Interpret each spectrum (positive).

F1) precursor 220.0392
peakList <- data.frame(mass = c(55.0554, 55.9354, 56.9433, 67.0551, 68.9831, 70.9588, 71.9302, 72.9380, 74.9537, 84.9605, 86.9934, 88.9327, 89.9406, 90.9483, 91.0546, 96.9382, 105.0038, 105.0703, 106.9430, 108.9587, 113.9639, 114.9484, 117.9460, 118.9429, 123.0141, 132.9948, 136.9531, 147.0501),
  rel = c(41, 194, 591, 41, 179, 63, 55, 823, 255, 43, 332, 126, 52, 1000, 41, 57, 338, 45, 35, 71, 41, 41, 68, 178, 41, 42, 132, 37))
Reads as inorganic or metal-containing ion. Estimated probability 0.80. RT = 3.5 min

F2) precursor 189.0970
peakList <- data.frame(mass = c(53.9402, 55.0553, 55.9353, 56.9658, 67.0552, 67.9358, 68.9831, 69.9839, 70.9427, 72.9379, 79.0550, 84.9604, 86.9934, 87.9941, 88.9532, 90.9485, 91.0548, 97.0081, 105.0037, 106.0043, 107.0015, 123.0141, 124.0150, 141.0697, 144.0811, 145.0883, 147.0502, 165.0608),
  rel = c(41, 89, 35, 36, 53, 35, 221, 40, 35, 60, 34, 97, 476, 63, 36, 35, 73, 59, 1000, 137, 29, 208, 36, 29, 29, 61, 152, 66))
Neutral losses: C3H6 to 147.0502. Small ions: 67.0552 C5H7+. No formula scored well. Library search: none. RT = 3.5 min

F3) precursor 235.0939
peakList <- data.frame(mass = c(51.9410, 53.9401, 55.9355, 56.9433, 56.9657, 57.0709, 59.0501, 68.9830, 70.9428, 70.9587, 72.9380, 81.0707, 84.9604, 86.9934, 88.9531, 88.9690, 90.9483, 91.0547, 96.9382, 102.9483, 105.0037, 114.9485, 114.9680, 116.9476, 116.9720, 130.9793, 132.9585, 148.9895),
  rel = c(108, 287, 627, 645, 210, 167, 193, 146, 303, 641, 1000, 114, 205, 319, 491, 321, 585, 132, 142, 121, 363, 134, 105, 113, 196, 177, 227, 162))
Composition C11H16NaO4+; not identified further. This ion alone may not settle the call. Much of the strong signal is not assigned to this ion. RT = 3.7 min

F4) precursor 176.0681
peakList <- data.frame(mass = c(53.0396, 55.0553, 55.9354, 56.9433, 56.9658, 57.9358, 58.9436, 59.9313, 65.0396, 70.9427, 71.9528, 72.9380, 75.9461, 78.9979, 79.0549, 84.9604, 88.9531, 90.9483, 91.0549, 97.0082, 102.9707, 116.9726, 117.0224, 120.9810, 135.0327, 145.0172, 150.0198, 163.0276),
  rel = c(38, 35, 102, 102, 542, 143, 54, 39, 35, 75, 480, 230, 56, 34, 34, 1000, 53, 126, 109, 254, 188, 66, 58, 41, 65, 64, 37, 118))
Tentative composition C8H11NNaO2+. This ion alone may not settle the call. Much of the strong signal is not assigned to this ion. RT = 3.4 min

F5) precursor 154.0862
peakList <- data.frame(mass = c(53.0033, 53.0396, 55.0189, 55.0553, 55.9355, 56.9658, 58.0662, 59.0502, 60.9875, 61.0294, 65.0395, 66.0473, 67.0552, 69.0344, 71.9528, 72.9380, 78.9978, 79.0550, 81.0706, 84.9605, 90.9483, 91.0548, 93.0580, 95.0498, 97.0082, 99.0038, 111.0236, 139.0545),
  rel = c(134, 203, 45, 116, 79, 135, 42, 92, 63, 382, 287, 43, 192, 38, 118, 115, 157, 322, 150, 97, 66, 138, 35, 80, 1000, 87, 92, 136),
  annotation = c("C3HO+", "C4H5+", "C3H3O+ (C5H9NO lost)", "C4H7+ (C4H5NO2 lost)", NA, NA, "C3H8N+ (C5H4O2 lost)", "C3H7O+ (C5H5NO lost)", NA, "C2H5O2+ (C6H7N lost)", "C5H5+ (C3H7NO2 lost)", NA, "C5H7+ (C3H5NO2 lost)", NA, NA, NA, NA, "C6H7+ (C2H5NO2 lost)", "C6H9+ (C2H3NO2 lost)", NA, NA, "C7H7+ (CH5NO2 lost)", NA, "C6H7O+ (C2H5NO lost)", NA, NA, NA, NA))
Tentative composition C8H12NO2+. Estimated probability 0.81. RT = 3.6 min

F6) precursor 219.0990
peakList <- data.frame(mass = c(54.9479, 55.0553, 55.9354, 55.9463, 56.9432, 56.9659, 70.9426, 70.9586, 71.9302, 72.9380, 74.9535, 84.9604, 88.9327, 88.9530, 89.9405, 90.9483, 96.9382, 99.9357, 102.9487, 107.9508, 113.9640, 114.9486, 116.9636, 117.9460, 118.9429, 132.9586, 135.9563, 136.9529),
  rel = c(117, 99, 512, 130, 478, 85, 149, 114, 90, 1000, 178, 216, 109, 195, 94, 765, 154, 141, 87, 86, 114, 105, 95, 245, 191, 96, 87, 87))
Tentative composition C11H16NaO3+. This ion alone may not settle the call. Much of the strong signal is not assigned to this ion. RT = 3.7 min

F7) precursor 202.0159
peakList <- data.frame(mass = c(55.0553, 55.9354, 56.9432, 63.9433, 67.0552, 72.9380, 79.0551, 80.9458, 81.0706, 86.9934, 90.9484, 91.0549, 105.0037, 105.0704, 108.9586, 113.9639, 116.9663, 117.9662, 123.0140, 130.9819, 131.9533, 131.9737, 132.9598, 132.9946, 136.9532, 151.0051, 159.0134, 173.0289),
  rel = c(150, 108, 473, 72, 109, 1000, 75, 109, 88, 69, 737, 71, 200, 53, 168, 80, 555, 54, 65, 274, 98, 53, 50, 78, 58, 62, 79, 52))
Reads as inorganic or metal-containing ion. Estimated probability 0.80. RT = 3.5 min

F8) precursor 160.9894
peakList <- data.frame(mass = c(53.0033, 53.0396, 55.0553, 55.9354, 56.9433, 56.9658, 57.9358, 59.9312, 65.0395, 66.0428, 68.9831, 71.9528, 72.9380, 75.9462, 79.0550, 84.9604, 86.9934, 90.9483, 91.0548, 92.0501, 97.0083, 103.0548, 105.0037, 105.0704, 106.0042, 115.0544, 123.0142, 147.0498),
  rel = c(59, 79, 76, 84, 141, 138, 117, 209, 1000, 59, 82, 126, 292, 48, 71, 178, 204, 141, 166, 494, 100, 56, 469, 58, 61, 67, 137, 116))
No formula scored well. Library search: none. RT = 3.7 min

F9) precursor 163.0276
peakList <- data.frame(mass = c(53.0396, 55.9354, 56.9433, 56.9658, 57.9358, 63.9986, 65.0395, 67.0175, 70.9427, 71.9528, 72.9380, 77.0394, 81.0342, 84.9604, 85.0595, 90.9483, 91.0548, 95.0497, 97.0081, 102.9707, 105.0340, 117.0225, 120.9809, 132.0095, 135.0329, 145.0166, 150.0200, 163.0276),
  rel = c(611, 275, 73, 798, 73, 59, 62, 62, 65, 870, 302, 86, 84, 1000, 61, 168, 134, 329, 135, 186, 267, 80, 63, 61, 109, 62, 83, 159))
Reads as calcium adduct ion (CaC5H10NONa+). Estimated probability 0.61. RT = 3.4 min

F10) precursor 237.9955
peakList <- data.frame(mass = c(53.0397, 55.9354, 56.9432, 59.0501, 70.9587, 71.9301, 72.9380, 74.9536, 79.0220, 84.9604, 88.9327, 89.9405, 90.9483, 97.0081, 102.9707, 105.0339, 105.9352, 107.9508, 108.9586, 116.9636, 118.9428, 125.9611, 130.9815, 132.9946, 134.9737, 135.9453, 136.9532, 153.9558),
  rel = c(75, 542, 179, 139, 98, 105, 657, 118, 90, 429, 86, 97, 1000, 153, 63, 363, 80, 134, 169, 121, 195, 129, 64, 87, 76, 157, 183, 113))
Reads as inorganic or metal-containing ion. Estimated probability 0.80. RT = 3.4 min

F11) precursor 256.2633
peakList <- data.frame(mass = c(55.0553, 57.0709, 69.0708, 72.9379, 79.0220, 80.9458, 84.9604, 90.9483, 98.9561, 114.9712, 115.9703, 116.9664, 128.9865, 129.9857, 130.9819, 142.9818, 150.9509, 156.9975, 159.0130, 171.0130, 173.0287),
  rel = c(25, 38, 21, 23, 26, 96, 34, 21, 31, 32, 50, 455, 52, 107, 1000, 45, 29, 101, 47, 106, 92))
Tentative composition C16H34NO+. This spectrum alone may not be enough to confirm it. Much of the strong signal is not assigned to this ion. RT = 3.4 min

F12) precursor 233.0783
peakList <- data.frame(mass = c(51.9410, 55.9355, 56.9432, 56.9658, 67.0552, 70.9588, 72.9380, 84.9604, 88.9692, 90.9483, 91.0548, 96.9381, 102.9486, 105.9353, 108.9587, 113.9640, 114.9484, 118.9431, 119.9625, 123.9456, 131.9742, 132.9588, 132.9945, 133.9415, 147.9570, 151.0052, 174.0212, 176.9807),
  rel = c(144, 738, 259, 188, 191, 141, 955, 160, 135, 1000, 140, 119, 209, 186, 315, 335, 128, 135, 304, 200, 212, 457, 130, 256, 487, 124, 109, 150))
Reads as inorganic or metal-containing ion. Estimated probability 0.80. RT = 3.5 min

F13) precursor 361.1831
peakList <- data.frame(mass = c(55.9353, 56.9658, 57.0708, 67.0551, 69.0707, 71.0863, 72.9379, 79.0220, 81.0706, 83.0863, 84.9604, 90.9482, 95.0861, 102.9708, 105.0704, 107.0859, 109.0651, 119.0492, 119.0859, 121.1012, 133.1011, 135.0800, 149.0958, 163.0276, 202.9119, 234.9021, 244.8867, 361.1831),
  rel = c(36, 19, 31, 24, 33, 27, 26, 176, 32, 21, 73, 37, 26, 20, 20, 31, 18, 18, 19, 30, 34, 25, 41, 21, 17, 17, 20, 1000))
Small ions: 119.0859 C9H11+, 109.0651 C7H9O+, 107.0859 C8H11+, 105.0704 C8H9+, 95.0861 C7H11+, 83.0863 C6H11+, 81.0706 C6H9+, 71.0863 C5H11+, 69.0707 C5H9+, 67.0551 C5H7+. No formula scored well. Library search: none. RT = 3.7 min

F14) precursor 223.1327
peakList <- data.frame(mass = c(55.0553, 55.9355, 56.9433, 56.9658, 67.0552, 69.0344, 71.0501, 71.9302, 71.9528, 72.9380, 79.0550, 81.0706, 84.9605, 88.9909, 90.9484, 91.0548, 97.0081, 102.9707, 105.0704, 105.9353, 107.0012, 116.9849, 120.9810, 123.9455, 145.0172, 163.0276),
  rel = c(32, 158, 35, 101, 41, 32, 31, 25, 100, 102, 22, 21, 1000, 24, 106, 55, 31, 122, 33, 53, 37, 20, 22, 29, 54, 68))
Tentative composition C13H19O3+. This spectrum alone may not be enough to confirm it. Much of the strong signal is not assigned to this ion. RT = 3.7 min

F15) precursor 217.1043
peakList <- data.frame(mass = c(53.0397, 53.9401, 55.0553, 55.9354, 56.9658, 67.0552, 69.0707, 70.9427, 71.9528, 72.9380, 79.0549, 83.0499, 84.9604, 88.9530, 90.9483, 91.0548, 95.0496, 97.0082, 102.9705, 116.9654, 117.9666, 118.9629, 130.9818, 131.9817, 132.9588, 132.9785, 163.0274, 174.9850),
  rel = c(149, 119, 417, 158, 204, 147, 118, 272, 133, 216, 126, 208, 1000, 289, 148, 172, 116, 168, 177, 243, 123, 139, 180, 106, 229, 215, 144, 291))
Small ions: 91.0548 C7H7+, 79.0549 C6H7+, 67.0552 C5H7+. No formula scored well. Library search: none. RT = 3.3 min

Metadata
Organism or sample type: Desmonostoc muscorum
Mass spectrometer: Q Exactive Focus
Study design: Solid-phase extraction fractions of increasing polarity (n-hexane, ethyl acetate, methanol) from the cyanobacterium Desmonostoc muscorum LEGE 12446 were analysed by LC-MS/MS for natural products.
Preparation in this study: SPE fractionation with n-hexane, ethyl acetate and methanol; analysed on a Q Exactive Focus.
Material: cyanobacterial biomass extract
Method: Q Exactive Focus
Strain: LEGE 12446
Dataset: Desmonostoc muscorum LEGE 12446
MassIVE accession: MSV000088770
